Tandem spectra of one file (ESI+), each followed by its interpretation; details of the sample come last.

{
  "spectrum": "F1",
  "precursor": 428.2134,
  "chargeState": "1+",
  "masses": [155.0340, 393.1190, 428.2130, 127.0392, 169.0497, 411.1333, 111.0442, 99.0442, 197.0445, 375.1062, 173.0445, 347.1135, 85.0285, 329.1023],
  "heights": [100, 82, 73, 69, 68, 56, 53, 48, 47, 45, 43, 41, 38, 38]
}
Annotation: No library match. No formula scored well. Fragments with one fitting formula: 173.0445 C7H9O5+, 169.0497 C8H9O4+, 155.0340 C7H7O4+, 127.0392 C6H7O3+, 111.0442 C6H7O2+, 99.0442 C5H7O2+, 85.0285 C4H5O2+. It comes off at 2.3 min.

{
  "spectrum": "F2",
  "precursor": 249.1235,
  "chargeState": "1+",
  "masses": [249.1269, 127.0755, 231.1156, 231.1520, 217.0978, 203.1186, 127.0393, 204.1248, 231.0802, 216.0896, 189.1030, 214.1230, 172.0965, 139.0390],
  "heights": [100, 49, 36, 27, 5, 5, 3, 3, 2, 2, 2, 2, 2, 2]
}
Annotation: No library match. No formula scored well. Mass differences fit CH4O to 217.0978. Fragments with one fitting formula: 127.0755 C7H11O2+, 127.0393 C6H7O3+. It comes off at 2.3 min.

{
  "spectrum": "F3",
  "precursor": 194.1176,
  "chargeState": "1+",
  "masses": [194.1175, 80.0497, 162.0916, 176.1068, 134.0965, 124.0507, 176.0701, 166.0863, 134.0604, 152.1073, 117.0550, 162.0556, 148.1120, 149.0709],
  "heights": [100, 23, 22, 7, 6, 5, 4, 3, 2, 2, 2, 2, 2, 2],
  "ion": ["C11H16NO2+ (precursor)", "C5H6N+", "C10H12NO+ loss of CH4O", "C11H14NO+ loss of H2O", "C9H12N+ loss of C2H4O2", "", "", "C9H12NO2+ loss of C2H4", "C8H8NO+ loss of C3H8O", "C9H14NO+ loss of C2H2O", "", "", "C10H14N+ loss of CH2O2", ""]
}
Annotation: The ion is C11H16NO2+. A better scan would help confirm this. It comes off at 2.3 min.
Ranked candidates for C11H16NO2 [M]+: 6-pyridin-1-ium-1-ylhexanoic acid, O=C(O)CCCCC[n+]1ccccc1 (0.16); none of these (0.84)

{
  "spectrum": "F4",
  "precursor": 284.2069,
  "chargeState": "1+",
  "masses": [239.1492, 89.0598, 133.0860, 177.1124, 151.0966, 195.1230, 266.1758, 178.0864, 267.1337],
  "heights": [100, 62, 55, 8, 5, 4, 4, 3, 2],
  "ion": ["C10H23O6+ loss of C2H7N", "C4H9O2+", "C6H13O3+", "", "C6H15O4+", "C8H19O5+ loss of C4H11NO", "", "", ""]
}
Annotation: [M+NH4]+ of C12H26O6; best candidate, uncertain: 3,6,9,12,15-Pentaoxaheptadecan-1-ol, CCOCCOCCOCCOCCOCCO. Class: Organooxygen compounds. It comes off at 2.3 min.
Ranked candidates for C12H26O6 [M+NH4]+: 3,6,9,12,15-Pentaoxaheptadecan-1-ol, CCOCCOCCOCCOCCOCCO (0.54); none of these (0.46)

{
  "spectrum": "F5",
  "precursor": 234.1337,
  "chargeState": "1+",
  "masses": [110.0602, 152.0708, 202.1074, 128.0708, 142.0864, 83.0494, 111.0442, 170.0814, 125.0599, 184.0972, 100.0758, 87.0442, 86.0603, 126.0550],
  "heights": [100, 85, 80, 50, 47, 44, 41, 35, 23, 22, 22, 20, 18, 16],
  "ion": ["C6H8NO+", "C8H10NO2+ loss of C2H10O3", "C9H16NO4+ loss of CH4O", "C6H10NO2+", "C7H12NO2+ loss of C3H8O3", "C5H7O+", "C6H7O2+", "C8H12NO3+ loss of C2H8O2", "C7H9O2+", "C9H14NO3+ loss of CH6O2", "C5H10NO+", "C4H7O2+", "C4H8NO+", "C6H8NO2+"]
}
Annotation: Tentatively N-(4-hydroxy-5,6-dimethoxy-2-methyloxan-3-yl)acetamide, COC1OC(C)C(NC(C)=O)C(O)C1OC or a related isomer (C10H19NO5, [M+H]+). Class: Organooxygen compounds. It comes off at 2.4 min.

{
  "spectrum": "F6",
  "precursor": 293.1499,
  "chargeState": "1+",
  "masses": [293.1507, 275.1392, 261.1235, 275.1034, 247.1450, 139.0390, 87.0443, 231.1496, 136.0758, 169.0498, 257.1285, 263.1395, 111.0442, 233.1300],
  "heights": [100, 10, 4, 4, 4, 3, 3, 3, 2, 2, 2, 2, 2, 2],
  "ion": ["C15H21N2O4+ (precursor)", "C15H19N2O3+ loss of H2O", "C14H17N2O3+ loss of CH4O", "", "C14H19N2O2+ loss of CH2O2", "C7H7O3+", "C4H7O2+", "C14H19N2O+ loss of CH2O3", "C8H10NO+", "C8H9O4+", "C15H17N2O2+ loss of 2 H2O", "C14H19N2O3+ loss of CH2O", "C6H7O2+", ""]
}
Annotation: Ion C15H21N2O4+, likely [M+H]+ of C15H20N2O4; structure open. It comes off at 2.4 min.

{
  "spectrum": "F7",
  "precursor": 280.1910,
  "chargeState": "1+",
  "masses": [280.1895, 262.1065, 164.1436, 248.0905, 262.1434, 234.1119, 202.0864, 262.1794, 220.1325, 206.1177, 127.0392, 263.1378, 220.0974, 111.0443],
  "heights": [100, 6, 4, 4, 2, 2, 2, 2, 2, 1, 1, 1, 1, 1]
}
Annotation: Reads as calcium adduct ion (CaC10H30N3O3+). It comes off at 2.5 min.

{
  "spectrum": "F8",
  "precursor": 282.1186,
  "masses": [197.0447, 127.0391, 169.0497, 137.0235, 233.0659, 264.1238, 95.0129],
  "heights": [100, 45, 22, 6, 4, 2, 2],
  "ion": ["C9H9O5+ loss of CH11NO3", "C6H7O3+", "C8H9O4+", "C7H5O3+", "", "", ""]
}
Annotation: Ion C10H20NO8+, likely [M+NH4]+ of C10H16O8; structure open. It comes off at 2.6 min.

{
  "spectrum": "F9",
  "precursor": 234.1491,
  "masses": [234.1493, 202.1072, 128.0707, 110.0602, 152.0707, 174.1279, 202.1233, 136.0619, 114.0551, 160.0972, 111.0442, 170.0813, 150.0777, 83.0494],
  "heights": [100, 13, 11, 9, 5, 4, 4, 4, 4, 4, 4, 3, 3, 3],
  "ion": ["C14H20NO2+ (precursor)", "", "C6H10NO2+", "C6H8NO+", "C8H10NO2+ loss of C6H10", "C12H16N+ loss of C2H4O2", "C13H16NO+ loss of CH4O", "", "C5H8NO2+", "", "C6H7O2+", "", "", "C5H7O+"]
}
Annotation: The ion is C14H20NO2+. It comes off at 2.6 min.

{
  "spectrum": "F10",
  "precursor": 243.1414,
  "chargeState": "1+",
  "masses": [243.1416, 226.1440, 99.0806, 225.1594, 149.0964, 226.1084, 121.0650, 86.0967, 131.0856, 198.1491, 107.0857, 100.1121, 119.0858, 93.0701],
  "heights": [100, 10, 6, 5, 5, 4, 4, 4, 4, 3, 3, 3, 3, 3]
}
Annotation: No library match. No formula scored well. Fragments with one fitting formula: 107.0857 C8H11+, 99.0806 C6H11O+, 93.0701 C7H9+, 86.0967 C5H12N+. It comes off at 2.7 min.

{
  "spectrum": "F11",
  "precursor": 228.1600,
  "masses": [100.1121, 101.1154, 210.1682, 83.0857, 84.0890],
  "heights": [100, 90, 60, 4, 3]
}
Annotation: The ion is C12H22NO3+. This ion alone may not settle the call. It comes off at 2.7 min.

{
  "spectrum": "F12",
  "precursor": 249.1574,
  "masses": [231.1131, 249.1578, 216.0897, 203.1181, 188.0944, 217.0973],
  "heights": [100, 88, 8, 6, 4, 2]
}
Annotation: The ion is C12H22N2NaO2+. This ion alone may not settle the call. It comes off at 2.7 min.

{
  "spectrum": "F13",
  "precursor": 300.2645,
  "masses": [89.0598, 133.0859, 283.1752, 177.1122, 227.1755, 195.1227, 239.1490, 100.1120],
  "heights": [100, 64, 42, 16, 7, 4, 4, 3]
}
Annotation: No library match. No formula scored well. Fragments with one fitting formula: 89.0598 C4H9O2+. It comes off at 2.8 min.

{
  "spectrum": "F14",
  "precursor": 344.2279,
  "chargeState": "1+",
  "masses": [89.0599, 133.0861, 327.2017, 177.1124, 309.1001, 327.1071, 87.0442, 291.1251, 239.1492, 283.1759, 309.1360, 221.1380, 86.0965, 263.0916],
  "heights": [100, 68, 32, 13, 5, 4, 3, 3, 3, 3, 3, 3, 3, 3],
  "ion": ["C4H9O2+", "C6H13O3+", "C14H31O8+ loss of NH3", "C8H17O4+", "", "", "", "", "", "", "", "", "", ""]
}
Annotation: Likely heptaethylene glycol, OCCOCCOCCOCCOCCOCCOCCO or a close isomer (C14H30O8, [M+NH4]+). It comes off at 2.8 min.
Ranked candidates for C14H30O8 [M+NH4]+: heptaethylene glycol, OCCOCCOCCOCCOCCOCCOCCO (0.15); none of these (0.85)

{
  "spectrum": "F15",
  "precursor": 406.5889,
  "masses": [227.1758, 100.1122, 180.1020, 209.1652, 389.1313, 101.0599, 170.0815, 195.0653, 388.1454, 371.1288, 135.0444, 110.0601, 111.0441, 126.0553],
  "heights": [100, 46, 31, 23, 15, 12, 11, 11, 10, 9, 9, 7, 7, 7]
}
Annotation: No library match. No formula scored well. Fragments with one fitting formula: 170.0815 C8H12NO3+, 126.0553 C6H8NO2+, 111.0441 C6H7O2+, 110.0601 C6H8NO+, 101.0599 C5H9O2+, 100.1122 C6H14N+. It comes off at 2.8 min.

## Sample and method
Source given for the study: Ocean Environmental Samples
Mass spectrometer: Q Exactive
Method: Q Exactive
Data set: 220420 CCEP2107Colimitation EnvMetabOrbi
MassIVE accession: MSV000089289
